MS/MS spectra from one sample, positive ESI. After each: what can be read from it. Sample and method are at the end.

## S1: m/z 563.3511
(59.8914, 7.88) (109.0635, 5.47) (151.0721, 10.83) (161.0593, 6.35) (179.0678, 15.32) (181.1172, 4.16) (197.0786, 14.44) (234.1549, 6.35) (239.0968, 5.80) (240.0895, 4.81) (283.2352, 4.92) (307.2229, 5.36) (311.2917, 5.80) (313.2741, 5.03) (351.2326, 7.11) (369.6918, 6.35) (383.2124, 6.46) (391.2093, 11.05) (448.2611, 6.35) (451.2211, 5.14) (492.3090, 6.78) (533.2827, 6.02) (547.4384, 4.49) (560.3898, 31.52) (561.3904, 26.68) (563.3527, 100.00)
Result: Tentative composition C30H52NaO8+. A better scan would help confirm this. RT = 11.1 min

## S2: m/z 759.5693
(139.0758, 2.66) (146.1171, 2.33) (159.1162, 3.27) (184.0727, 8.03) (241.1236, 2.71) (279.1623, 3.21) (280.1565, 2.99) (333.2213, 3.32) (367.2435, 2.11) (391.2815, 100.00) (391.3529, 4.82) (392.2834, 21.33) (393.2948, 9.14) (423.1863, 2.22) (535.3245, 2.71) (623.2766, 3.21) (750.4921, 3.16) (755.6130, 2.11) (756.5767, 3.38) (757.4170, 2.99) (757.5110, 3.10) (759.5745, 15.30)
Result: Tentative composition C44H80NaO8+. RT = 11.4 min.
Peaks: 393.2948 C22H42NaO4+; 759.5745 C44H80NaO8+ (precursor)

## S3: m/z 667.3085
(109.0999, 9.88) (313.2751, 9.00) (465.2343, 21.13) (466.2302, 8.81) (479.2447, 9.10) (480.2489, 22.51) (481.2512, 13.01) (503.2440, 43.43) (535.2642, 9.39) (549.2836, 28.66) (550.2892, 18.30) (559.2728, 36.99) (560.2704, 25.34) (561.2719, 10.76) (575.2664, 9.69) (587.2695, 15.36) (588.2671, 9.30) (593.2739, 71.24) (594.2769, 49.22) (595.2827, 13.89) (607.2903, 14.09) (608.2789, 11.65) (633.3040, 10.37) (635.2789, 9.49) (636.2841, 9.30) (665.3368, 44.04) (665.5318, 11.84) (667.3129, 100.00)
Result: Tentative composition C38H43N4O7+. A better scan would help confirm this. RT = 11.7 min.
Peaks: 109.0999 C8H13+; 466.2302 C26H32N3O5+; 575.2664 C35H35N4O4+ (C3H8O3 lost); 588.2671 C33H38N3O7+ (C5H5N lost); 593.2739 C35H37N4O5+ (C3H6O2 lost); 607.2903 C36H39N4O5+ (C2H4O2 lost); 608.2789 C36H38N3O6+ (C2H5NO lost); 667.3129 C38H43N4O7+ (precursor)
Ranked candidates for C38H42N4O7 [M+H]+: COC(=O)CCC1=C(C)c2cc3[nH]c(cc4nc(cc5[nH]c(cc1n2)c(C)c5CCC(=O)OC)C(CCC(=O)OC)=C4C)c(C)c3C(C)=O, p=12%; C=Cc1c2[nH]c(c1C)C=C1N=C(C(=C(O)C(=O)OC)C3=NC(=CC4=NC(=C2)C(C)=C4CC)C(C)=C3C(=O)OC)C(CCC(=O)OCC)C1C, p=3%; other, p=85%

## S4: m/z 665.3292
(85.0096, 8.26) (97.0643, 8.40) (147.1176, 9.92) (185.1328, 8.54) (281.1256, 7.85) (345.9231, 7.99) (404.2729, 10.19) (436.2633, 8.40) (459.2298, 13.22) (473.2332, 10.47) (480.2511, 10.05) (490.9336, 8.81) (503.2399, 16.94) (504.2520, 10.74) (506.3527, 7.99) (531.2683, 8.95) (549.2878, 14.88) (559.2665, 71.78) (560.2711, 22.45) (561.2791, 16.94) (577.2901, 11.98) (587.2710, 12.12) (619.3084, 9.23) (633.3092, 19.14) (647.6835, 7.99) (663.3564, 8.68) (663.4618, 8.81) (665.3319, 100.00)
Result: Likely formula C39H44N4O6 ([M+H]+, ion C39H45N4O6+). A better scan would help confirm this. RT = 11.7 min.
Peaks: 97.0643 C6H9O+; 147.1176 C11H15+; 185.1328 C14H17+; 549.2878 C34H37N4O3+ (C5H8O3 lost); 559.2665 C35H35N4O3+ (C4H10O3 lost); 561.2791 C36H37N2O4+ (C3H8N2O2 lost); 587.2710 C36H35N4O4+ (C3H10O2 lost); 633.3092 C38H41N4O5+ (CH4O lost); 665.3319 C39H45N4O6+ (precursor)

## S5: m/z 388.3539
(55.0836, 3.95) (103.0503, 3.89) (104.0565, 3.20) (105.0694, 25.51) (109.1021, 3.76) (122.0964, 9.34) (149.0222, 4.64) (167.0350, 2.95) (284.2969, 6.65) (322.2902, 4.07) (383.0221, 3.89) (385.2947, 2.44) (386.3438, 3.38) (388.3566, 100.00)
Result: Tentatively N-(2-phenylethyl)octadecanamide, CCCCCCCCCCCCCCCCCC(=O)NCCc1ccccc1 or a related isomer (C26H45NO, [M+H]+). This structure is predicted, not taken from a compound database. RT = 11.8 min.
Peaks: 105.0694 C8H9+; 109.1021 C8H13+; 122.0964 C8H12N+; 284.2969 C18H38NO+ (C8H8 lost); 388.3566 C26H46NO+ (precursor)
Ranked candidates for C26H45NO [M+H]+: N-(2-phenylethyl)octadecanamide, CCCCCCCCCCCCCCCCCC(=O)NCCc1ccccc1 (in silico), p=59%; other, p=41%

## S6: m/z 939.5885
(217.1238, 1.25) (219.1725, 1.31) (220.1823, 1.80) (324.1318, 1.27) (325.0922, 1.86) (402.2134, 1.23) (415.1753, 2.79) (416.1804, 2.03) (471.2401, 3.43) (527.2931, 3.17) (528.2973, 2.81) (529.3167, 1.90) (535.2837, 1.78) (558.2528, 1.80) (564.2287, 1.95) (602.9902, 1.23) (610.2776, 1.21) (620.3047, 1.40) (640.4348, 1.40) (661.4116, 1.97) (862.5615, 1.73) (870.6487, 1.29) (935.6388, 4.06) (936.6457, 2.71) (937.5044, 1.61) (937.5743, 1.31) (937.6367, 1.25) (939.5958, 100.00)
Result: Likely formula C56H84O10 ([M+Na]+, ion C56H84NaO10+). A better scan would help confirm this. RT = 11.9 min.
Peaks: 217.1238 C14H17O2+; 527.2931 C29H44NaO7+; 939.5958 C56H84NaO10+ (precursor)
Ranked candidates for C56H84O10 [M+Na]+: CC(C)(C)c1cc(CCC(=O)OCC(CO)(COC(=O)CCc2cc(C(C)(C)C)c(O)c(C(C)(C)C)c2)COC(=O)CCc2cc(C(C)(C)C)c(O)c(C(C)(C)C)c2)cc(C(C)(C)C)c1O, p=31%; COCC(COC(=O)CCc1cc(C(C)C)c(O)c(C(C)(C)C)c1)(COC(=O)CCc1cc(C(C)(C)C)c(O)c(C(C)(C)C)c1)COC(=O)CCc1cc(C(C)(C)C)c(O)c(C(C)(C)C)c1, p=5%; other, p=64%

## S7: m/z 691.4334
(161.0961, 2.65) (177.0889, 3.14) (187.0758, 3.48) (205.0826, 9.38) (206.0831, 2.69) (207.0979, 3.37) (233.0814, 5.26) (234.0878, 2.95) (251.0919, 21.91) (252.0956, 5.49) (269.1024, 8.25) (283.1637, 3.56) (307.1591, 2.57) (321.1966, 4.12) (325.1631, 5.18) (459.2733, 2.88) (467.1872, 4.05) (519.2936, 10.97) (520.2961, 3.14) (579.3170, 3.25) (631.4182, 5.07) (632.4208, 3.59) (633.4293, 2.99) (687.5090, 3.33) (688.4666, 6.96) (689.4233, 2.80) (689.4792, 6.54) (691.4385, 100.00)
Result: Tentative composition C37H64NaO10+. RT = 11.9 min.
Peaks: 161.0961 C11H13O+; 177.0889 C9H14NaO2+; 187.0758 C12H11O2+; 205.0826 C10H14NaO3+; 207.0979 C10H16NaO3+; 233.0814 C13H13O4+; 283.1637 C17H24NaO2+; 459.2733 C25H40NaO6+; 467.1872 C21H32NaO10+; 519.2936 C27H44NaO8+ (C10H20O2 lost); 579.3170 C29H48NaO10+ (C8H16 lost); 631.4182 C35H60NaO8+ (C2H4O2 lost); 691.4385 C37H64NaO10+ (precursor)

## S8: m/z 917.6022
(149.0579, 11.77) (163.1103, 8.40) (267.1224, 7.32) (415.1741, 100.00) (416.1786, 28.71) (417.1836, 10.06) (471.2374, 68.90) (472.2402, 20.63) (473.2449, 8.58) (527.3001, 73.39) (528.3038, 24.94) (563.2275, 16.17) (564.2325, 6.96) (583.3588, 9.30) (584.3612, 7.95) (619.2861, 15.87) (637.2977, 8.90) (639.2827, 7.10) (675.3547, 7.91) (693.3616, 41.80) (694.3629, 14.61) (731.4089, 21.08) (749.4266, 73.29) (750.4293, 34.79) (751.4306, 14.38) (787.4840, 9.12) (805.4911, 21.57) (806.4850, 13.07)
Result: [M+H]+ of C56H84O10; best candidate, uncertain: CC(C)(C)c1cc(CCC(=O)OCC(CO)(COC(=O)CCc2cc(C(C)(C)C)c(O)c(C(C)(C)C)c2)COC(=O)CCc2cc(C(C)(C)C)c(O)c(C(C)(C)C)c2)cc(C(C)(C)C)c1O. RT = 11.9 min.
Peaks: 149.0579 C9H9O2+; 163.1103 C11H15O+; 267.1224 C14H19O5+; 527.3001 C31H43O7+; 563.2275 C32H35O9+; 583.3588 C35H51O7+; 619.2861 C36H43O9+; 637.2977 C36H45O10+; 675.3547 C40H51O9+; 693.3616 C40H53O10+; 731.4089 C44H59O9+ (C12H26O lost); 749.4266 C44H61O10+ (C12H24 lost); 787.4840 C48H67O9+ (C8H18O lost); 805.4911 C48H69O10+ (C8H16 lost)
Ranked candidates for C56H84O10 [M+H]+: CC(C)(C)c1cc(CCC(=O)OCC(CO)(COC(=O)CCc2cc(C(C)(C)C)c(O)c(C(C)(C)C)c2)COC(=O)CCc2cc(C(C)(C)C)c(O)c(C(C)(C)C)c2)cc(C(C)(C)C)c1O, p=66%; other, p=34%

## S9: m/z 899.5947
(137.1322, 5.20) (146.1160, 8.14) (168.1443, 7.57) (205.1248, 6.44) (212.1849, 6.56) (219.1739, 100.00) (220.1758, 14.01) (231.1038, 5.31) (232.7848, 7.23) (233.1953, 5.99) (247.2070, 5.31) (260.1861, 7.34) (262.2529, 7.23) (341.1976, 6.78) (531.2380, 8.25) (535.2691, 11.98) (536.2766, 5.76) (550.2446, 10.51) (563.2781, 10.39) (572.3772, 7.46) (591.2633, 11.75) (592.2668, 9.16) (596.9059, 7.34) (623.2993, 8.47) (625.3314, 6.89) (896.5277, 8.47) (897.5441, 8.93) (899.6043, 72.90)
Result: Tentative composition C56H83O9+. Another ion of the same compound would help confirm this. RT = 11.9 min.
Peaks: 137.1322 C10H17+; 205.1248 C13H17O2+; 219.1739 C15H23O+; 231.1038 C14H15O3+; 247.2070 C17H27O+; 341.1976 C18H29O6+; 531.2380 C32H35O7+; 535.2691 C32H39O7+; 591.2633 C34H39O9+; 625.3314 C36H49O9+; 899.6043 C56H83O9+ (precursor)

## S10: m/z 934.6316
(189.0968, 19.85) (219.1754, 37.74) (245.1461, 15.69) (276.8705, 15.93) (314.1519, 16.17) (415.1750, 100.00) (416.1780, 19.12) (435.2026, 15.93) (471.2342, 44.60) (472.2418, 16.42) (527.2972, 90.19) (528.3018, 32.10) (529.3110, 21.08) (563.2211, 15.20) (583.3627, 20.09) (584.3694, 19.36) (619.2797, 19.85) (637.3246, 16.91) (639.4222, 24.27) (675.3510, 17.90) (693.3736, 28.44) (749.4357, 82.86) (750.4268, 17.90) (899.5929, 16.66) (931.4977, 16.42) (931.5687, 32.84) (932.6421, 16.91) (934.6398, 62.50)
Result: Tentative composition C56H88NO10+. Another ion of the same compound would help confirm this. RT = 11.9 min.
Peaks: 219.1754 C15H23O+; 314.1519 C22H20NO+; 415.1750 C23H27O7+; 435.2026 C23H31O8+; 527.2972 C31H43O7+; 529.3110 C31H45O7+; 583.3627 C35H51O7+; 584.3694 C38H50NO4+; 639.4222 C39H59O7+; 750.4268 C43H60NO10+ (C13H28 lost); 934.6398 C56H88NO10+ (precursor)

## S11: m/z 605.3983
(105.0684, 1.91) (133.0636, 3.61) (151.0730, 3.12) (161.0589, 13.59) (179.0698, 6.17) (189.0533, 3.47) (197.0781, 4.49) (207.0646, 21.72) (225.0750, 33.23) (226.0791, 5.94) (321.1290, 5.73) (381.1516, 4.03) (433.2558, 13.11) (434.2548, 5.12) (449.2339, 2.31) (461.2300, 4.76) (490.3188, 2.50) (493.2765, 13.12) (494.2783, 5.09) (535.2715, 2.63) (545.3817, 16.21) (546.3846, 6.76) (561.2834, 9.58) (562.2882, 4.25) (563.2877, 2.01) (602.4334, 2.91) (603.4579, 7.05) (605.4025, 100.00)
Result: Tentative composition C33H58NaO8+. RT = 12.0 min.
Peaks: 151.0730 C7H12NaO2+; 197.0781 C8H14NaO4+; 381.1516 C17H26NaO8+; 433.2558 C23H38NaO6+ (C10H20O2 lost); 493.2765 C25H42NaO8+ (C8H16 lost); 545.3817 C31H54NaO6+ (C2H4O2 lost); 605.4025 C33H58NaO8+ (precursor)

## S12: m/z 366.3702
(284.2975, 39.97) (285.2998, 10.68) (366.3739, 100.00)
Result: Tentatively N-cyclohexyloctadecanamide, CCCCCCCCCCCCCCCCCC(=O)NC1CCCCC1 or a related isomer (C24H47NO, [M+H]+). RT = 12.1 min.
Peaks: 284.2975 C18H38NO+ (C6H10 lost); 366.3739 C24H48NO+ (precursor)
Ranked candidates for C24H47NO [M+H]+: N-cyclohexyloctadecanamide, CCCCCCCCCCCCCCCCCC(=O)NC1CCCCC1, p=57%; other, p=43%

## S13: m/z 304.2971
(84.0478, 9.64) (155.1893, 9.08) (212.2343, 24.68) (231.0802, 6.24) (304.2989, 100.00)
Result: The ion is C21H38N+. A better scan would help confirm this. RT = 12.3 min

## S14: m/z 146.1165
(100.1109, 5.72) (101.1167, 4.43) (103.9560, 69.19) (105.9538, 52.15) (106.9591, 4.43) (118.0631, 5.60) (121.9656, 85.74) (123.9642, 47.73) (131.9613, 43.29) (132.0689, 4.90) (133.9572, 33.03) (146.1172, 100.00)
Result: Reads as inorganic or metal-containing ion. RT = 12.5 min

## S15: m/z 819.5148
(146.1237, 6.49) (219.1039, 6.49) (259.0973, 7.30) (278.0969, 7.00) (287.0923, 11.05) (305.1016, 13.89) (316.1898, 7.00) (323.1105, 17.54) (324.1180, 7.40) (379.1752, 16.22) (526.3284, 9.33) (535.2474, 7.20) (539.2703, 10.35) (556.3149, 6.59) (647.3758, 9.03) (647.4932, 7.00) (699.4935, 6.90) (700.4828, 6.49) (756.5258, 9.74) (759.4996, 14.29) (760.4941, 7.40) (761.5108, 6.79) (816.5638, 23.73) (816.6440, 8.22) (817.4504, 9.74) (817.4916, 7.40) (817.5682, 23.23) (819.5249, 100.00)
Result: Tentative composition C44H76NaO12+. A better scan would help confirm this. RT = 12.6 min.
Peaks: 219.1039 C13H15O3+; 535.2474 C26H40NaO10+; 647.3758 C34H56NaO10+ (C10H20O2 lost); 759.4996 C42H72NaO10+ (C2H4O2 lost); 761.5108 C42H74NaO10+ (C2H2O2 lost); 819.5249 C44H76NaO12+ (precursor)

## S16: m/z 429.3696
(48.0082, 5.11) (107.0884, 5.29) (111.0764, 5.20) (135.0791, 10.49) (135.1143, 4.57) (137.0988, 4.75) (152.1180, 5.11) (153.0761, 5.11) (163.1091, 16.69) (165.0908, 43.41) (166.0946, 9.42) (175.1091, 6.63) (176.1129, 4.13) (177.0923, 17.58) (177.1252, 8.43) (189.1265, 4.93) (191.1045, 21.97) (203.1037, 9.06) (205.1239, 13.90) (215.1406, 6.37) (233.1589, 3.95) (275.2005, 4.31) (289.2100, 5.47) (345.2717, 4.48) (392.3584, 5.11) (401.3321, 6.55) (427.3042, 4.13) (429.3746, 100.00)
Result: Tentative composition C29H49O2+. RT = 12.6 min.
Peaks: 135.0791 C9H11O+; 165.0908 C10H13O2+; 177.0923 C11H13O2+; 189.1265 C13H17O+; 191.1045 C12H15O2+; 205.1239 C13H17O2+; 215.1406 C15H19O+; 275.2005 C18H27O2+ (C11H22 lost); 429.3746 C29H49O2+ (precursor)

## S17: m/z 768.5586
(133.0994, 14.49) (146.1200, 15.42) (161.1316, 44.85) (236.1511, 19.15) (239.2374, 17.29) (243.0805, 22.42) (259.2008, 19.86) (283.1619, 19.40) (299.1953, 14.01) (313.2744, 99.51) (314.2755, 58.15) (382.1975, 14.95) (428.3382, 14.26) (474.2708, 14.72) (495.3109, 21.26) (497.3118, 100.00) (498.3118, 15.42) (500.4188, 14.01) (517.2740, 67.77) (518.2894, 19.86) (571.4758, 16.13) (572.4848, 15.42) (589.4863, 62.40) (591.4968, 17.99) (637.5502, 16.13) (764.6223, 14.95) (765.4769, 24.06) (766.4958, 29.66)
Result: Tentative composition C43H79NO8P+. RT = 12.6 min.
Peaks: 133.0994 C10H13+; 161.1316 C12H17+; 236.1511 C10H22NO5+; 239.2374 C16H31O+; 313.2744 C19H37O3+; 428.3382 C24H46NO5+; 495.3109 C24H48O8P+; 500.4188 C29H59NO3P+; 518.2894 C25H45NO8P+; 571.4758 C37H63O4+ (C6H16NO4P lost)

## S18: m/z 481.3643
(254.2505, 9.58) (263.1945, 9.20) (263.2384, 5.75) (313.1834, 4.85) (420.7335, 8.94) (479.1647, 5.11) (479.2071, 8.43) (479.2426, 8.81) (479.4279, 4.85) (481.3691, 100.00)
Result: Tentative composition C27H54NaO3S+. Another ion of the same compound would help confirm this. RT = 12.7 min

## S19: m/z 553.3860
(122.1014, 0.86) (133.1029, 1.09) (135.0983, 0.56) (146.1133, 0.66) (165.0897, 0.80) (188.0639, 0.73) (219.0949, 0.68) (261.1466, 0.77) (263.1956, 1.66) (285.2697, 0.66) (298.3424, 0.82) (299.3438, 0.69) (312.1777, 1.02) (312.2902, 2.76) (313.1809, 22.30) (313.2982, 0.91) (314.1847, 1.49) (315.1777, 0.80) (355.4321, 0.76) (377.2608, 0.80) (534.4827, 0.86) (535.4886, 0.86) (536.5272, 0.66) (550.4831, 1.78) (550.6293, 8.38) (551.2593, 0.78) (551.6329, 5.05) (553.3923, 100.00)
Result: Tentative composition C30H58NaO5S+. A better scan would help confirm this. RT = 12.7 min.
Peaks: 263.1956 C15H28NaO2+; 553.3923 C30H58NaO5S+ (precursor)
Ranked candidates for C30H58O5S [M+Na]+: Didodecyl 3,3'-sulphinylbispropionate, CCCCCCCCCCCCOC(=O)CC[S+]([O-])CCC(=O)OCCCCCCCCCCCC, p=24%; other, p=76%

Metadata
Source: Cyanobacteria
MS platform: maXis
Study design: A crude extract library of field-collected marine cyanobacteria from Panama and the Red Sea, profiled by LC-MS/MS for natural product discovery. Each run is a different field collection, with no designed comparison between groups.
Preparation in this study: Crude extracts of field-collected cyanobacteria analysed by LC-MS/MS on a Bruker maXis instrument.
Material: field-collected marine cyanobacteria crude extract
Method: maXis LC-MS/MS
Title: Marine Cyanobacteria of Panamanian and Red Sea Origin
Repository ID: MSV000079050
